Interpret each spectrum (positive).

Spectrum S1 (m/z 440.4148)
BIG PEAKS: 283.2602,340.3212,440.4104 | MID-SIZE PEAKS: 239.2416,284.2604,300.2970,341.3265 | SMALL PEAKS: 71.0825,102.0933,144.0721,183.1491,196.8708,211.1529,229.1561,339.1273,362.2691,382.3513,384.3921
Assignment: Ion C27H54NO3+, likely [M+H]+ of C27H53NO3; structure open. This scan alone may not settle the call. Confidence 0.91. Retention time: 5.2 min.
Possible structures for C27H53NO3 [M+H]+ (probability): CCCCCCCCCCCCCCCC(=O)OCCN1C(C)(C)CC(O)CC1(C)C (in silico): 18% | not listed: 82%

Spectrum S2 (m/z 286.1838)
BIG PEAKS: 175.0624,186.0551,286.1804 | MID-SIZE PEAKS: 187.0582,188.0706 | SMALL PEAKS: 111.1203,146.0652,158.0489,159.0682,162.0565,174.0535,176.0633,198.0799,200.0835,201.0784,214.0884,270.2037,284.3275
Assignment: Likely calcium adduct ion: CaC15H29NNa+. Confidence 0.79. Retention time: 5.3 min.

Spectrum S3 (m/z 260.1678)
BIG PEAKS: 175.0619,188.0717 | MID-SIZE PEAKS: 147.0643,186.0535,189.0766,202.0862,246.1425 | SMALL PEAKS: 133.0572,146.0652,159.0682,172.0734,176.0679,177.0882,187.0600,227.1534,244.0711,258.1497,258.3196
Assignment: Tentatively 2-heptyl-3-hydroxy-4(1H)-Quinolone, CCCCCCCc1nc2ccccc2c(O)c1O (C16H21NO2, [M+H]+). This scan alone may not settle the call. Confidence 0.54. Retention time: 5.3 min.
Possible structures for C16H21NO2 [M+H]+ (probability): 2-heptyl-3-hydroxy-4(1H)-Quinolone, CCCCCCCc1nc2ccccc2c(O)c1O: 54% | not listed: 46%

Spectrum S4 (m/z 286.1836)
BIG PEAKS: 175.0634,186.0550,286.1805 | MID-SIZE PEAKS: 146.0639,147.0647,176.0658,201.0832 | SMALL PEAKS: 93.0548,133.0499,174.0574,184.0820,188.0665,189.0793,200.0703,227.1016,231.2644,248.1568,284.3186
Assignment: Tentative composition C18H24NO2+. This scan alone may not settle the call. Retention time: 5.3 min.

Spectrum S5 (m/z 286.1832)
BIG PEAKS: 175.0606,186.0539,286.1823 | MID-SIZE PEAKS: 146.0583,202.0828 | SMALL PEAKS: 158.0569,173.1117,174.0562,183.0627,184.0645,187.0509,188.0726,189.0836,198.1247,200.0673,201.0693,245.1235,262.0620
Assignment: Tentative composition C18H24NO2+. This scan alone may not settle the call. Retention time: 5.3 min.

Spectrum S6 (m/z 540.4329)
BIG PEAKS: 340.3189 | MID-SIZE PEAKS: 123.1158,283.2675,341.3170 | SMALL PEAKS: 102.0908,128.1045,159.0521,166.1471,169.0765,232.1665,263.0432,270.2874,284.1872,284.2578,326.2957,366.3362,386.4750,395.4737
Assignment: Ion C31H58NO6+, likely [M+H]+ of C31H57NO6; structure open. This scan alone may not settle the call. Confidence 0.79. Retention time: 5.3 min.
Possible structures for C31H57NO6 [M+H]+ (probability): CCCCCCCCCCCCCCCC(=O)OCCN1C(C)(C)CC(OC(=O)CCC(=O)O)CC1(C)C (in silico): 18% | not listed: 82%

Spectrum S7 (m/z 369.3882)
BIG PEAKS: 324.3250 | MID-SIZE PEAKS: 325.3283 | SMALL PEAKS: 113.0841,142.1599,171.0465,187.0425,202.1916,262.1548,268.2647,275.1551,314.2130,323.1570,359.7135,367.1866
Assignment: [M+H]+ of C23H48N2O; probably Stearamidopropyl dimethylamine, CCCCCCCCCCCCCCCCCC(=O)NCCCN(C)C or a near isomer. Likely class: Fatty Acyls. This scan alone may not settle the call. Confidence 0.75. Retention time: 5.3 min.
Possible structures for C23H48N2O [M+H]+ (probability): Stearamidopropyl dimethylamine, CCCCCCCCCCCCCCCCCC(=O)NCCCN(C)C: 75% | not listed: 25%

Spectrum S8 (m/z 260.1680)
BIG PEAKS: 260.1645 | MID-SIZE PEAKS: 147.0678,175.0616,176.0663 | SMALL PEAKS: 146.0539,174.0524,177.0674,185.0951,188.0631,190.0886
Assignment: Tentatively 2-heptyl-3-hydroxy-4(1H)-Quinolone, CCCCCCCc1nc2ccccc2c(O)c1O (C16H21NO2, [M+H]+). Confidence 0.53. Retention time: 5.4 min.
Possible structures for C16H21NO2 [M+H]+ (probability): 2-heptyl-3-hydroxy-4(1H)-Quinolone, CCCCCCCc1nc2ccccc2c(O)c1O: 53% | not listed: 47%

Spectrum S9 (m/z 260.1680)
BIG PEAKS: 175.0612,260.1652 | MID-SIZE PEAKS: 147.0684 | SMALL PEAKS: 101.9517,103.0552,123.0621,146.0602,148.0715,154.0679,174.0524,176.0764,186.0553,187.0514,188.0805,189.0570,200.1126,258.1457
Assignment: Assigned ions: 146.0602 C9H8NO+, 103.0552 C8H7+. Ion C16H22NO2+, likely [M+H]+ of C16H21NO2; structure open. Confidence 0.72. Retention time: 5.4 min.
Possible structures for C16H21NO2 [M+H]+ (probability): 2-heptyl-3-hydroxy-4(1H)-Quinolone, CCCCCCCc1nc2ccccc2c(O)c1O: 36% | not listed: 64%

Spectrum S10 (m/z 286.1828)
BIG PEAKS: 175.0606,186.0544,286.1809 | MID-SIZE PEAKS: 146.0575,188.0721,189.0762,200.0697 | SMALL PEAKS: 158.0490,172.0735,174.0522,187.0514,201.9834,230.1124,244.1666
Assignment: Assigned ions: 244.1666 C16H22NO+, 200.0697 C12H10NO2+, 188.0721 C11H10NO2+, 186.0544 C11H8NO2+. Ion C18H24NO2+, likely [M+H]+ of C18H23NO2; structure open. Likely class: Quinolines and derivatives. Confidence 0.95. Retention time: 5.4 min.
Possible structures for C18H23NO2 [M+H]+ (probability): 1-hydroxy-2-(non-1-en-1-yl)quinolin-4-one, CCCCCCCC=Cc1cc(=O)c2ccccc2n1O: 25% | CCCCCCCC=Cc1[nH]c2ccccc2c(=O)c1O (in silico): 9% | not listed: 66%

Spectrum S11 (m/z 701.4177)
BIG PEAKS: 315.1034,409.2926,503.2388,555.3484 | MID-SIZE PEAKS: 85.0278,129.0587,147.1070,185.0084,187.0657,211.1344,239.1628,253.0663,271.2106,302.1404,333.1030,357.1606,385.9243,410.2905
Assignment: Ion C34H62NaO13+, likely [M+Na]+ of C34H62O13; structure open. This scan alone may not settle the call. Confidence 0.76. Retention time: 5.4 min.
Possible structures for C34H62O13 [M+Na]+ (probability): CCCCCCCCCC(CC(=O)O)OC(=O)CC(CCCCCCC)OC1OC(C)C(O)C(O)C1OC1OC(C)C(O)C(O)C1O: 24% | not listed: 76%

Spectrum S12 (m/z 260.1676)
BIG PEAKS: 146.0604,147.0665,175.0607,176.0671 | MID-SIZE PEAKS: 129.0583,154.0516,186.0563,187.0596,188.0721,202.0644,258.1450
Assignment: Assigned ions: 188.0721 C11H10NO2+, 146.0604 C9H8NO+. Tentatively 2-heptyl-3-hydroxy-4(1H)-Quinolone, CCCCCCCc1nc2ccccc2c(O)c1O (C16H21NO2, [M+H]+). Confidence 0.53. Retention time: 5.6 min.
Possible structures for C16H21NO2 [M+H]+ (probability): 2-heptyl-3-hydroxy-4(1H)-Quinolone, CCCCCCCc1nc2ccccc2c(O)c1O: 53% | not listed: 47%

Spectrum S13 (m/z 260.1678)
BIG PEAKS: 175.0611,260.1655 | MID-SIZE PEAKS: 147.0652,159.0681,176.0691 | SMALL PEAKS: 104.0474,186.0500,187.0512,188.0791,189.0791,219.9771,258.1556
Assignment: Tentatively 2-heptyl-3-hydroxy-4(1H)-Quinolone, CCCCCCCc1nc2ccccc2c(O)c1O (C16H21NO2, [M+H]+). Confidence 0.52. Retention time: 5.6 min.
Possible structures for C16H21NO2 [M+H]+ (probability): 2-heptyl-3-hydroxy-4(1H)-Quinolone, CCCCCCCc1nc2ccccc2c(O)c1O: 52% | not listed: 48%

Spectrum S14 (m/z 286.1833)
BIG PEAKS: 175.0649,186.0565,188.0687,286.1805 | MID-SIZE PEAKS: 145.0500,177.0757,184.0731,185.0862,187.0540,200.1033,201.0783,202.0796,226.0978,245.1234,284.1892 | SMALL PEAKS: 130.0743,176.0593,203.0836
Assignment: Main product ions: 188.0687 C11H10NO2+, 186.0565 C11H8NO2+. Ion C18H24NO2+, likely [M+H]+ of C18H23NO2; structure open. Retention time: 5.6 min.

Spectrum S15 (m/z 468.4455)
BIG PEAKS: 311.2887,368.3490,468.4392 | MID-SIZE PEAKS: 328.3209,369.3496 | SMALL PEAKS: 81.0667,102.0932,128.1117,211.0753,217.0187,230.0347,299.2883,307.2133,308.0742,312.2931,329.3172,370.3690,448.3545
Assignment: Tentatively CCCCCCCCCCCCCCCCCC(=O)OCCN1C(C)(C)CC(O)CC1(C)C or a related isomer (C29H57NO3, [M+H]+). Likely class: Fatty Acyls. This scan alone may not settle the call. Confidence 0.66. Retention time: 5.6 min.
Possible structures for C29H57NO3 [M+H]+ (probability): CCCCCCCCCCCCCCCCCC(=O)OCCN1C(C)(C)CC(O)CC1(C)C: 66% | not listed: 34%

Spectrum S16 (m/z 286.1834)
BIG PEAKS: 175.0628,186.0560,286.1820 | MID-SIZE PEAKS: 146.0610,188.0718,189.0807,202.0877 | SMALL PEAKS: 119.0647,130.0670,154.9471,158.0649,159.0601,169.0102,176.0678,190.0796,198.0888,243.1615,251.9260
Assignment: Ion C18H24NO2+, likely [M+H]+ of C18H23NO2; structure open. This scan alone may not settle the call. Confidence 0.78. Retention time: 5.6 min.
Possible structures for C18H23NO2 [M+H]+ (probability): 1-hydroxy-2-(non-1-en-1-yl)quinolin-4-one, CCCCCCCC=Cc1cc(=O)c2ccccc2n1O: 27% | CCCCCCCC=Cc1[nH]c2ccccc2c(=O)c1O (in silico): 5% | not listed: 68%

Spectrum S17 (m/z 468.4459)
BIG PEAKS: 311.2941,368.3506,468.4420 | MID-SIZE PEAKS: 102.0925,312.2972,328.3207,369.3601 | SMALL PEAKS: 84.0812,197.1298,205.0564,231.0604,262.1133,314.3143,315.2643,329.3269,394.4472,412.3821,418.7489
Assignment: Fragment formulas: 412.3821 C25H50NO3+, 368.3506 C23H46NO2+, 328.3207 C20H42NO2+, 311.2941 C20H39O2+, 102.0925 C5H12NO+, 84.0812 C5H10N+. Tentatively CCCCCCCCCCCCCCCCCC(=O)OCCN1C(C)(C)CC(O)CC1(C)C or a related isomer (C29H57NO3, [M+H]+). Confidence 0.67. Retention time: 5.7 min.
Possible structures for C29H57NO3 [M+H]+ (probability): CCCCCCCCCCCCCCCCCC(=O)OCCN1C(C)(C)CC(O)CC1(C)C: 67% | not listed: 33%

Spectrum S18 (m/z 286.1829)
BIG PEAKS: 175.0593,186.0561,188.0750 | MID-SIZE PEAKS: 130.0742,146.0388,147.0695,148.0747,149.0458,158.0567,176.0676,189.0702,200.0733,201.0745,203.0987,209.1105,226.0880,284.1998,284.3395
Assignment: Tentative composition C18H24NO2+. This scan alone may not settle the call. Retention time: 5.7 min.

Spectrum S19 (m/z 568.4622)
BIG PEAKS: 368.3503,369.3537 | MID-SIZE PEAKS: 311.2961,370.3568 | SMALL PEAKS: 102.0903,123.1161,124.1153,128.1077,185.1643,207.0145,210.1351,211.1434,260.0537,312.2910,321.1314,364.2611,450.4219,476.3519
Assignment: Assigned ions: 368.3503 C23H46NO2+, 312.2910 C19H38NO2+, 311.2961 C20H39O2+, 123.1161 C9H15+. Ion C33H62NO6+, likely [M+H]+ of C33H61NO6; structure open. Confidence 0.84. Retention time: 5.7 min.
Possible structures for C33H61NO6 [M+H]+ (probability): CCCCCCCCCCCCCCCCCC(=O)OCCN1C(C)(C)CC(OC(=O)CCC(=O)O)CC1(C)C (in silico): 22% | not listed: 78%

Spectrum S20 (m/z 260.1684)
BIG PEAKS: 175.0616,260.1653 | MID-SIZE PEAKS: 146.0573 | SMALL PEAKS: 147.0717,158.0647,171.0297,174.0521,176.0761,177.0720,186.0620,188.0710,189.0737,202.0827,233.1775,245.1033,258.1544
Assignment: Likely calcium adduct ion: CaC15H26N+. This scan alone may not settle the call. Confidence 0.69. Retention time: 5.7 min.

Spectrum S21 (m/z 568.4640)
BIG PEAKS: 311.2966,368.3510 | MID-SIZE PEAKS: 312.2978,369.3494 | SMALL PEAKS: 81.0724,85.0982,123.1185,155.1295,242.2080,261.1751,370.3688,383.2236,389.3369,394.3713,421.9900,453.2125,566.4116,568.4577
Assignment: Ion C33H62NO6+, likely [M+H]+ of C33H61NO6; structure open. This scan alone may not settle the call. Confidence 0.82. Retention time: 5.7 min.
Possible structures for C33H61NO6 [M+H]+ (probability): CCCCCCCCCCCCCCCCCC(=O)OCCN1C(C)(C)CC(OC(=O)CCC(=O)O)CC1(C)C (in silico): 18% | not listed: 82%

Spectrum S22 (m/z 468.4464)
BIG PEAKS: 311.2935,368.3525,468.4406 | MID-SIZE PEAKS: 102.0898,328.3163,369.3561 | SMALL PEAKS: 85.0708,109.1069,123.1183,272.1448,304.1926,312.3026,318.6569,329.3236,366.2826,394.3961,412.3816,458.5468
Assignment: Main product ions: 368.3525 C23H46NO2+, 311.2935 C20H39O2+. Tentatively CCCCCCCCCCCCCCCCCC(=O)OCCN1C(C)(C)CC(O)CC1(C)C or a related isomer (C29H57NO3, [M+H]+). Confidence 0.68. Retention time: 5.8 min.
Possible structures for C29H57NO3 [M+H]+ (probability): CCCCCCCCCCCCCCCCCC(=O)OCCN1C(C)(C)CC(O)CC1(C)C: 68% | not listed: 32%

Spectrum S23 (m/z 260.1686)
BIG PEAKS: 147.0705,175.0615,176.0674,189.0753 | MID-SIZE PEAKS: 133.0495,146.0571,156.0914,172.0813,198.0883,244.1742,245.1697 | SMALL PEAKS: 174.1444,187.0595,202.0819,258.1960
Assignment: Likely calcium adduct ion: CaC15H26N+. This scan alone may not settle the call. Confidence 0.67. Retention time: 5.8 min.

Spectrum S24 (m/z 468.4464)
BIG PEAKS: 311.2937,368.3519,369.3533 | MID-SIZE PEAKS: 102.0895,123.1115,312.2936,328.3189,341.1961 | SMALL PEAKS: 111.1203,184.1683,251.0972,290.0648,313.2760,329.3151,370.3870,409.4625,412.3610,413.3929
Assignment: Fragment formulas: 368.3519 C23H46NO2+, 328.3189 C20H42NO2+, 313.2760 C19H37O3+, 311.2937 C20H39O2+, 184.1683 C11H22NO+, 102.0895 C5H12NO+. Tentatively CCCCCCCCCCCCCCCCCC(=O)OCCN1C(C)(C)CC(O)CC1(C)C or a related isomer (C29H57NO3, [M+H]+). Confidence 0.60. Retention time: 5.8 min.
Possible structures for C29H57NO3 [M+H]+ (probability): CCCCCCCCCCCCCCCCCC(=O)OCCN1C(C)(C)CC(O)CC1(C)C: 60% | not listed: 40%

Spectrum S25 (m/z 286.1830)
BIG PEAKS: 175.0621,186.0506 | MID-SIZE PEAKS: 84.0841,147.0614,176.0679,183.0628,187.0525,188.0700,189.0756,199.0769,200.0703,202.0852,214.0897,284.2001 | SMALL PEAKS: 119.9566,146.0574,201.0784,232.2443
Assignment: Tentative composition C18H24NO2+. This scan alone may not settle the call. Retention time: 5.8 min.

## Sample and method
Species: Pseudomonas aeruginosa
MS platform: microTOF LC
Preparation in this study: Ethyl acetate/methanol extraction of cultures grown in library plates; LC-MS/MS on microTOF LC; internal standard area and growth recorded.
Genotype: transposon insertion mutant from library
Extract: ethyl acetate/methanol
Strain: PA14
Project: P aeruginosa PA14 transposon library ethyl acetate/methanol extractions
